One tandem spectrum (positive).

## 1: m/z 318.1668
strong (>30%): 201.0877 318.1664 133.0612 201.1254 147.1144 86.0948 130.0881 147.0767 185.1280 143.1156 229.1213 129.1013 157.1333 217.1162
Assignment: Best ion formula, uncertain: C13H24N3O6+. The call may need more than this one scan. Retention time: 0.7 min.
Fragment ions: 86.0948 C5H12N+; 129.1013 C6H13N2O+; 133.0612 C4H9N2O3+; 147.0767 C5H11N2O3+; 147.1144 C6H15N2O2+; 157.1333 C8H17N2O+; 185.1280 C9H17N2O2+; 201.0877 C8H13N2O4+; 217.1162 C9H17N2O4+; 318.1664 C13H24N3O6+ (precursor)

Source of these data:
Source: Mus musculus
MS platform: maXis
Study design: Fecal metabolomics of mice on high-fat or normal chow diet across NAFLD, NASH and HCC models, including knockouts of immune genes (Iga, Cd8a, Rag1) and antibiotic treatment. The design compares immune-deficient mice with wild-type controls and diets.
Treatment: high-fat diet
Time: 11 months
Extract: ethanol-water (9:1)
Strain: C57Bl/6
Material: feces
Antibiotics: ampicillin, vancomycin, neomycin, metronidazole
Health: NASH, obesity, HCC,CD8KO, ABX
Genotype: Cd8a knockout
Method: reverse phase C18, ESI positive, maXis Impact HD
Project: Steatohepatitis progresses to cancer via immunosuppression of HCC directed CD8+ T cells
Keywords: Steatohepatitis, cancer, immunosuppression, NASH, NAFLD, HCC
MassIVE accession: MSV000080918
